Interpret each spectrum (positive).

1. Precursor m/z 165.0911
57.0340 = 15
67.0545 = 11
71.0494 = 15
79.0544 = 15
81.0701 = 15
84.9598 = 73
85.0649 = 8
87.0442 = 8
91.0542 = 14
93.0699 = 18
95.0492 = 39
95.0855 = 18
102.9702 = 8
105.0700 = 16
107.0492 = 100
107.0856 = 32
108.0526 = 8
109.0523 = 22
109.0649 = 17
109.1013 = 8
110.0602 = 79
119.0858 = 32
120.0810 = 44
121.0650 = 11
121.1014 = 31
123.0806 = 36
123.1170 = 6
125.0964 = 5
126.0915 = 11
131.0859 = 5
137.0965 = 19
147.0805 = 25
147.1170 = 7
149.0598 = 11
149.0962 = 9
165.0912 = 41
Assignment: Losses from the precursor: H2O to 147.0805, C2H2O to 123.0806, CO2 to 121.1014, CH2O2 to 119.0858. Low-mass fragments fit 149.0962 C10H13O+, 137.0965 C9H13O+, 131.0859 C10H11+, 125.0964 C8H13O+, 123.0806 C8H11O+, 121.1014 C9H13+, 121.0650 C8H9O+, 120.0810 C8H10N+, 119.0858 C9H11+, 110.0602 C6H8NO+, 109.1013 C8H13+, 109.0649 C7H9O+, 107.0856 C8H11+, 107.0492 C7H7O+, 105.0700 C8H9+, 95.0855 C7H11+, 95.0492 C6H7O+, 93.0699 C7H9+, 91.0542 C7H7+, 87.0442 C4H7O2+, 85.0649 C5H9O+, 81.0701 C6H9+, 79.0544 C6H7+, 71.0494 C4H7O+, 67.0545 C5H7+, 57.0340 C3H5O+. Elutes at 153 s.

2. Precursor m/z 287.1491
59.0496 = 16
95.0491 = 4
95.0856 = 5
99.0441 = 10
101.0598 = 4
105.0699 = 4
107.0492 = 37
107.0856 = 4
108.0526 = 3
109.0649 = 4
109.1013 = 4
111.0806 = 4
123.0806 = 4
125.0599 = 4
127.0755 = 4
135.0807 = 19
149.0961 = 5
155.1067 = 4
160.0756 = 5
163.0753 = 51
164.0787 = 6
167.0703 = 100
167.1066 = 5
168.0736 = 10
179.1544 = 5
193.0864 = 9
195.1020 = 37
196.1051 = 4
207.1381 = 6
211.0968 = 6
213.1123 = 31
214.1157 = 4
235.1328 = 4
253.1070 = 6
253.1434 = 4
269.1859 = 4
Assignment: Likely formula C14H22O6 ([M+H]+, ion C14H23O6+). Confidence 0.85. Elutes at 156 s.
Assigned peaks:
  253.1070: C13H17O5+ loss of CH6O
  213.1123: C11H17O4+ loss of C3H6O2
  211.0968: C11H15O4+ loss of C3H8O2
  207.1381: C13H19O2+ loss of CH4O4
  195.1020: C11H15O3+ loss of C3H8O3
  193.0864: C11H13O3+ loss of C3H10O3
  167.1066: C10H15O2+ loss of C4H8O4
  167.0703: C9H11O3+ loss of C5H12O3
  149.0961: C10H13O+ loss of C4H10O5
  135.0807: C9H11O+ loss of C5H12O5
  125.0599: C7H9O2+ loss of C7H14O4
  123.0806: C8H11O+ loss of C6H12O5
  109.0649: C7H9O+ loss of C7H14O5
  107.0856: C8H11+ loss of C6H12O6
  107.0492: C7H7O+ loss of C7H16O5
  101.0598: C5H9O2+ loss of C9H14O4
  99.0441: C5H7O2+ loss of C9H16O4
  95.0856: C7H11+ loss of C7H12O6
  59.0496: C3H7O+
Possible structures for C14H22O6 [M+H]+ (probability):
  COc1cc(CCCO)cc(OC)c1OC(CO)CO, p=13%
  none of these, p=87%

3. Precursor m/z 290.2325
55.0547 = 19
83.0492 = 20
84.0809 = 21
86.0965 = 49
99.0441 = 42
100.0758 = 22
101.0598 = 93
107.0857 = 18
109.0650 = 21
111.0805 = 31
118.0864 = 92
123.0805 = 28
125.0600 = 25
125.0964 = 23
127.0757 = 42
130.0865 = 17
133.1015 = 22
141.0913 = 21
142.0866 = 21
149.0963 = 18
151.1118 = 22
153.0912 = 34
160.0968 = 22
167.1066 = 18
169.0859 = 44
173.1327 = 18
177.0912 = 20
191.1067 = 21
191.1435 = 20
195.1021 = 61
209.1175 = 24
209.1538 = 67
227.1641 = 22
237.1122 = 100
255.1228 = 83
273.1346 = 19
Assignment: Tentative composition C15H32NO4+. This scan alone may not settle the call. Confidence 0.73. Elutes at 152 s.
Assigned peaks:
  227.1641: C13H23O3+ loss of C2H9NO
  209.1538: C13H21O2+ loss of C2H11NO2
  191.1435: C13H19O+ loss of C2H13NO3
  173.1327: C13H17+ loss of C2H15NO4
  160.0968: C7H14NO3+ loss of C8H18O
  153.0912: C9H13O2+ loss of C6H19NO2
  151.1118: C10H15O+ loss of C5H17NO3
  149.0963: C10H13O+ loss of C5H19NO3
  141.0913: C8H13O2+ loss of C7H19NO2
  133.1015: C10H13+ loss of C5H19NO4
  127.0757: C7H11O2+ loss of C8H21NO2
  125.0964: C8H13O+ loss of C7H19NO3
  125.0600: C7H9O2+ loss of C8H23NO2
  123.0805: C8H11O+ loss of C7H21NO3
  111.0805: C7H11O+ loss of C8H21NO3
  109.0650: C7H9O+ loss of C8H23NO3
  107.0857: C8H11+ loss of C7H21NO4
  101.0598: C5H9O2+ loss of C10H23NO2
  99.0441: C5H7O2+ loss of C10H25NO2
  83.0492: C5H7O+
  55.0547: C4H7+

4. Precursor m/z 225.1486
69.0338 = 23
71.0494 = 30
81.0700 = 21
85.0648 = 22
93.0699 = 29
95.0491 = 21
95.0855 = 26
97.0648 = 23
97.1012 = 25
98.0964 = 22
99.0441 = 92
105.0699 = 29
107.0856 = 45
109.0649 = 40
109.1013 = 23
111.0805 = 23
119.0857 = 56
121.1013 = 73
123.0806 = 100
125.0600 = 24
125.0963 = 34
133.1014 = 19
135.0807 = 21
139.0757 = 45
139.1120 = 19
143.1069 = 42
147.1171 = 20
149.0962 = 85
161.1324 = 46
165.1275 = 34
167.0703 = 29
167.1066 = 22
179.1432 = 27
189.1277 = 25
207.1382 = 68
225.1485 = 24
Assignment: Likely formula C13H20O3 ([M+H]+, ion C13H21O3+). Confidence 0.73. Elutes at 149 s.
Assigned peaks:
  225.1485: precursor
  207.1382: C13H19O2+ loss of H2O
  189.1277: C13H17O+ loss of 2 H2O
  179.1432: C12H19O+ loss of CH2O2
  167.1066: C10H15O2+ loss of C3H6O
  167.0703: C9H11O3+ loss of C4H10
  165.1275: C11H17O+ loss of C2H4O2
  161.1324: C12H17+ loss of CH2O2 + H2O
  149.0962: C10H13O+ loss of C3H8O2
  147.1171: C11H15+ loss of C2H6O3
  143.1069: C8H15O2+ loss of C5H6O
  139.1120: C9H15O+ loss of C4H6O2
  139.0757: C8H11O2+ loss of C5H10O
  135.0807: C9H11O+ loss of C4H10O2
  133.1014: C10H13+ loss of C3H8O3
  125.0963: C8H13O+ loss of C5H8O2
  125.0600: C7H9O2+ loss of C6H12O
  123.0806: C8H11O+ loss of C5H10O2
  121.1013: C9H13+ loss of C4H8O3
  119.0857: C9H11+ loss of C4H10O3
  111.0805: C7H11O+ loss of C6H10O2
  109.1013: C8H13+ loss of C5H8O3
  109.0649: C7H9O+ loss of C6H12O2
  107.0856: C8H11+ loss of C5H10O3
  105.0699: C8H9+ loss of C5H12O3
  99.0441: C5H7O2+ loss of C8H14O
  97.1012: C7H13+ loss of C6H8O3
  97.0648: C6H9O+ loss of C7H12O2
  95.0855: C7H11+ loss of C6H10O3
  95.0491: C6H7O+ loss of C7H14O2
  93.0699: C7H9+ loss of C6H12O3
  85.0648: C5H9O+ loss of C8H12O2
  81.0700: C6H9+ loss of C7H12O3
  71.0494: C4H7O+ loss of C9H14O2
  69.0338: C4H5O+ loss of C9H16O2

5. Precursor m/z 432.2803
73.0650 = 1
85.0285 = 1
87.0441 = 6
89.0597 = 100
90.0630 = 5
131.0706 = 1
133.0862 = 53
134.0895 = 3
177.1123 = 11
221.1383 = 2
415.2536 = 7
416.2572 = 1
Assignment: Likely Nonaethylene glycol, OCCOCCOCCOCCOCCOCCOCCOCCOCCO (C18H38O10, [M+NH4]+). Confidence 0.88. Elutes at 149 s.
Assigned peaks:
  415.2536: C18H39O10+ loss of NH3
  177.1123: C8H17O4+ from *CCOCCOCCOCCO
  133.0862: C6H13O3+ from *CCOCCOCCO
  89.0597: C4H9O2+ from *CCOCCO
  87.0441: C4H7O2+
Possible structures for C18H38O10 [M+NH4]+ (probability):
  Nonaethylene glycol, OCCOCCOCCOCCOCCOCCOCCOCCOCCO, p=88%
  none of these, p=12%

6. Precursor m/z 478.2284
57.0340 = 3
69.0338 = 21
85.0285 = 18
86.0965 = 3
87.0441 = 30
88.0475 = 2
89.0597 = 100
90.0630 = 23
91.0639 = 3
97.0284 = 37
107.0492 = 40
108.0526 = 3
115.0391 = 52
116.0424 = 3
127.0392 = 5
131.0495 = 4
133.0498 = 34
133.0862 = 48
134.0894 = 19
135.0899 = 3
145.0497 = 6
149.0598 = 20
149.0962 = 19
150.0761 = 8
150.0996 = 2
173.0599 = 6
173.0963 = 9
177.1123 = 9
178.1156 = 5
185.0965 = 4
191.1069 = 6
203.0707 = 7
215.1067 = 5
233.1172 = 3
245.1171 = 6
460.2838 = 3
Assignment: Likely CC(CCc1ccc(O)cc1)OC1OC(COC2OCC(O)(CO)C2O)C(O)C(O)C1O or a close isomer (C21H32O11, [M+NH4]+). Confidence 0.85. Elutes at 153 s.
Assigned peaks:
  245.1171: C15H17O3+
  215.1067: C14H15O2+
  203.0707: C12H11O3+
  191.1069: C12H15O2+
  185.0965: C13H13O+
  177.1123: C8H17O4+
  173.0963: C12H13O+
  173.0599: C11H9O2+
  150.0761: C5H12NO4+
  149.0962: C10H13O+
  149.0598: C9H9O2+
  145.0497: C6H9O4+
  133.0862: C6H13O3+
  133.0498: C5H9O4+
  131.0495: C9H7O+
  127.0392: C6H7O3+
  115.0391: C5H7O3+
  107.0492: C7H7O+
  97.0284: C5H5O2+
  89.0597: C4H9O2+
  87.0441: C4H7O2+
  85.0285: C4H5O2+
  69.0338: C4H5O+
Possible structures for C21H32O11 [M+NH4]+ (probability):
  CC(CCc1ccc(O)cc1)OC1OC(COC2OCC(O)(CO)C2O)C(O)C(O)C1O, p=22%
  none of these, p=78%

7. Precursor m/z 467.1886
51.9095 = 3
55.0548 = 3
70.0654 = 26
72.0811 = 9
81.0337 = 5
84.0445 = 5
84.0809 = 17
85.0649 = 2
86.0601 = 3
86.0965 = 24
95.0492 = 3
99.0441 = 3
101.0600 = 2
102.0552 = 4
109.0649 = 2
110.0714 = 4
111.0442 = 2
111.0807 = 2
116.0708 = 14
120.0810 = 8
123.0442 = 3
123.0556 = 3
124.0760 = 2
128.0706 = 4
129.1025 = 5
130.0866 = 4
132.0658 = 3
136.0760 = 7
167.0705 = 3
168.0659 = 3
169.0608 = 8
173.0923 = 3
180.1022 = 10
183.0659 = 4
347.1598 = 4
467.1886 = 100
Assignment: Ranked ion formulas (unconfirmed): C19H27N6O8+ (score 0.72, explains 100%); C18H31N2O12+ (score 0.13, explains 92%). Top candidate: [M+H]+ of C19H26N6O8. Under C19H27N6O8+: main product ions: 180.1022 C10H14NO2+, 173.0923 C7H13N2O3+, 169.0608 C7H9N2O3+, 168.0659 C8H10NO3+, 167.0705 C9H11O3+, 136.0760 C8H10NO+, 132.0658 C5H10NO3+, 130.0866 C6H12NO2+, 129.1025 C6H13N2O+, 128.0706 C6H10NO2+, 124.0760 C7H10NO+, 123.0556 C6H7N2O+, 123.0442 C7H7O2+, 120.0810 C8H10N+, 116.0708 C5H10NO2+, 111.0807 C7H11O+, 111.0442 C6H7O2+, 110.0714 C5H8N3+, 109.0649 C7H9O+, 102.0552 C4H8NO2+, 101.0600 C5H9O2+, 99.0441 C5H7O2+, 95.0492 C6H7O+, 86.0965 C5H12N+, 86.0601 C4H8NO+, 85.0649 C5H9O+, 84.0809 C5H10N+, 84.0445 C4H6NO+, 81.0337 C5H5O+, 72.0811 C4H10N+, 70.0654 C4H8N+, 55.0548 C4H7+. Elutes at 150 s.

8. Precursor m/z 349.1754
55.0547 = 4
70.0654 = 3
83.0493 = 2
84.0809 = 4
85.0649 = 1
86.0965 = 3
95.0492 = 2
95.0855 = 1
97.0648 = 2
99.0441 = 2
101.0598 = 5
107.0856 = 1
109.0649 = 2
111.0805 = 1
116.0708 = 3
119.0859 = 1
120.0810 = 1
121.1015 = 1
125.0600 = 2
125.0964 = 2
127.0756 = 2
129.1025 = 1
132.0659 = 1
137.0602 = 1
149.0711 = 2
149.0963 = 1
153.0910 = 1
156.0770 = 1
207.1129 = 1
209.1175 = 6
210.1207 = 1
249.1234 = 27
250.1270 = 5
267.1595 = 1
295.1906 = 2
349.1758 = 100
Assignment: Tentative composition C18H25N2O5+. This scan alone may not settle the call. Confidence 0.69. Elutes at 153 s.
Assigned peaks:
  349.1758: precursor
  267.1595: C15H23O4+ loss of C3H2N2O
  249.1234: C13H17N2O3+ loss of C5H8O2
  209.1175: C12H17O3+ loss of C6H8N2O2
  207.1129: C11H15N2O2+ loss of C7H10O3
  153.0910: C9H13O2+ loss of C9H12N2O3
  149.0963: C10H13O+
  149.0711: C8H9N2O+
  137.0602: C8H9O2+
  132.0659: C5H10NO3+
  129.1025: C6H13N2O+
  127.0756: C7H11O2+
  125.0964: C8H13O+
  125.0600: C7H9O2+
  121.1015: C9H13+
  120.0810: C8H10N+
  119.0859: C9H11+
  116.0708: C5H10NO2+
  111.0805: C7H11O+
  109.0649: C7H9O+
  107.0856: C8H11+
  101.0598: C5H9O2+
  99.0441: C5H7O2+
  97.0648: C6H9O+
  95.0855: C7H11+
  95.0492: C6H7O+
  86.0965: C5H12N+
  85.0649: C5H9O+
  84.0809: C5H10N+
  83.0493: C5H7O+
  70.0654: C4H8N+
  55.0547: C4H7+

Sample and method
Source: Homo sapiens
Mass spectrometer: Q Exactive
Study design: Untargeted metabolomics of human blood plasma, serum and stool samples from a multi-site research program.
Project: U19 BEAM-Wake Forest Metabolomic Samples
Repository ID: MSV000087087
